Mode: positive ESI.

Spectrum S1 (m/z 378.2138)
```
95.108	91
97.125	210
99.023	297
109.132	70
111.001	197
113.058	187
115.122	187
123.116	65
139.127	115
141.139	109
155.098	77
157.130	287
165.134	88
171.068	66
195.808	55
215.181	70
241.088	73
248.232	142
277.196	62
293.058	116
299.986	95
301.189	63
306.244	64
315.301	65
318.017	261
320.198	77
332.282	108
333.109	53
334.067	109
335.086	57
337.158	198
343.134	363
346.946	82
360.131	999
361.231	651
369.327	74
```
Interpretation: Ion formula probably C17H32NO8+. A better scan would help confirm this. Some main peaks are unassigned, so the spectrum may be mixed. Retention 2.0 min.

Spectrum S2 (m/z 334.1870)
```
97.065	270 C6H9O+
99.044	253 C5H7O2+
101.060	118 C5H9O2+
102.055	434
109.065	81 C7H9O+
113.060	149 C6H9O2+
113.858	57
115.076	170 C6H11O2+
123.081	79 C8H11O+
129.066	143
130.050	875
131.071	178 C6H11O3+
139.076	69 C8H11O2+
141.883	54
142.050	194
144.903	48
147.077	614
150.056	57
157.086	67 C8H13O3+
160.061	92 C6H10NO4+
168.066	366 C8H10NO3+
169.087	197 C9H13O3+
188.056	999 C7H10NO5+
195.077	200
196.061	382
205.083	312
213.088	675
228.094	57
247.886	53
274.184	67
275.112	130
289.103	105
316.191	83
317.094	53
```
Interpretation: Composition C15H28NO7+; not identified further. A better scan would help confirm this. (p = 0.94). Retention 2.1 min.

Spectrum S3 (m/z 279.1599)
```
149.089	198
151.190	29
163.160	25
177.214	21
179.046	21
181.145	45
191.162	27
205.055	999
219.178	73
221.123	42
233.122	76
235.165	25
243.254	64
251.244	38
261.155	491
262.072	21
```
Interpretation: Composition C16H23O4+; not identified further. A better scan would help confirm this. Some main peaks are unassigned, so the spectrum may be mixed. Retention 2.1 min.

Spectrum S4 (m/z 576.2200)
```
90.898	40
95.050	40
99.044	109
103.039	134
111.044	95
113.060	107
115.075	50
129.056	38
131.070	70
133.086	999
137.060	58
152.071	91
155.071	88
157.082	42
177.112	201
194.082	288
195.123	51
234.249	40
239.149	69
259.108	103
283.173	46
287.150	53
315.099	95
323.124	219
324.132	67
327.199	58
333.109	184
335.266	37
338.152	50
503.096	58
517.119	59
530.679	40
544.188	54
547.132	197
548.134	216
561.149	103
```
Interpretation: Fragments with one fitting formula: 155.071 C8H11O3+, 152.071 C8H10NO2+, 133.086 C6H13O3+, 113.060 C6H9O2+, 111.044 C6H7O2+, 103.039 C4H7O3+, 99.044 C5H7O2+. Commonly read as 133.086 (polyethylene glycol unit), though other structures fit. Ranked ion formulas (unconfirmed): C27H34N3O11+ (81% of fragment height). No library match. Retention 2.2 min.

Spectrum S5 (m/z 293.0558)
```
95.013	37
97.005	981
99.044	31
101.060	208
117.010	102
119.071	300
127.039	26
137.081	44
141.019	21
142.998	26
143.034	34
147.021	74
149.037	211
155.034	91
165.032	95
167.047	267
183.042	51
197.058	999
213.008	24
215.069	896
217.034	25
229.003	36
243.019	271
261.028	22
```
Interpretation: Fragments with one fitting formula: 155.034 C7H7O4+, 119.071 C5H11O3+, 101.060 C5H9O2+. Ranked ion formulas (unconfirmed): C7H19O8P2+ (100% of fragment height); C13H15ClNaO4+ (98% of fragment height). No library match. Retention 2.3 min.

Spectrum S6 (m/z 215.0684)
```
97.005	999 CH6O3P+
101.060	217 C5H9O2+
119.070	363 C5H11O3+
136.051	25
137.081	84
165.032	72 C5H10O4P+
168.077	265
169.081	40
182.057	22
215.070	109 C6H16O6P+ precursor
```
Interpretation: Ion formula probably C6H16O6P+. Class: Organic phosphonic acids and derivatives. (p = 0.68). Retention 2.4 min.

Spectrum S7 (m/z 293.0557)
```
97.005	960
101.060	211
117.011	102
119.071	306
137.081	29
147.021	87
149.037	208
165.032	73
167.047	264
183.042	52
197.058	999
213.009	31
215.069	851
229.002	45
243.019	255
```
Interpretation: Fragments with one fitting formula: 119.071 C5H11O3+, 101.060 C5H9O2+. Ranked ion formulas (unconfirmed): C7H19O8P2+ (93% of fragment height). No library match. Retention 2.4 min.

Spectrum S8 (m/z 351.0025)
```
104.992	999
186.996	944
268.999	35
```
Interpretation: Likely salt cluster ion: C8H12O8Na5+. (p = 0.97). Retention 2.5 min.

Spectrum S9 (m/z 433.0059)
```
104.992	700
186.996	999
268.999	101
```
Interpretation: Likely salt cluster ion: C10H15O10Na6+. (p = 0.87). Retention 2.7 min.

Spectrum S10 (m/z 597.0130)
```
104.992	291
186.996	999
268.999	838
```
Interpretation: Likely salt cluster ion: C14H21O14Na8+. (p = 0.94). Retention 2.7 min.

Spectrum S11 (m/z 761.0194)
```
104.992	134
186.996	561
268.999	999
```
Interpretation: Likely salt cluster ion: C18H27O18Na10+. (p = 0.85). Retention 2.7 min.

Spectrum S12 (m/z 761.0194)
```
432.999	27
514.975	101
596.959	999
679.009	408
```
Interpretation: Likely salt cluster ion: C18H27O18Na10+. A better scan would help confirm this. (p = 0.84). Retention 2.7 min.

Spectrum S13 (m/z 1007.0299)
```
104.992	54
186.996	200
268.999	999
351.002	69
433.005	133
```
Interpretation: Likely salt cluster ion: C24H36O24Na13+. (p = 0.54). Retention 2.7 min.

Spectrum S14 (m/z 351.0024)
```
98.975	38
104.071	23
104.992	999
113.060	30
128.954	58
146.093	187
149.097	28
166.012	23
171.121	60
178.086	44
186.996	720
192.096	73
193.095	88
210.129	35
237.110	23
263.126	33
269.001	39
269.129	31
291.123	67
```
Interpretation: Likely salt cluster ion: C8H12O8Na5+. (p = 0.97). Retention 2.9 min.

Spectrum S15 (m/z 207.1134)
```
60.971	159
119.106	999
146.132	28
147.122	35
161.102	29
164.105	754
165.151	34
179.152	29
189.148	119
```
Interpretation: Ion formula probably C11H15N2O2+. Some main peaks are unassigned, so the spectrum may be mixed. Retention 3.2 min.

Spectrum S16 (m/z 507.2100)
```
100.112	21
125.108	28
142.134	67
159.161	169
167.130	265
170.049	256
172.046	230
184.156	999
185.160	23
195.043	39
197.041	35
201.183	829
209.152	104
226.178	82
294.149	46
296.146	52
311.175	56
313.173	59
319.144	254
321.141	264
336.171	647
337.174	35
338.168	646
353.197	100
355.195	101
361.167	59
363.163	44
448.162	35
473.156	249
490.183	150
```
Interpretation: Mass differences fit NH3 to 490.183. Fragments with one fitting formula: 167.130 C8H15N4+, 159.161 C7H19N4+, 142.134 C7H16N3+. No confident formula. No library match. Retention 3.3 min.

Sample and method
MS platform: LTQ Velos ETD
Run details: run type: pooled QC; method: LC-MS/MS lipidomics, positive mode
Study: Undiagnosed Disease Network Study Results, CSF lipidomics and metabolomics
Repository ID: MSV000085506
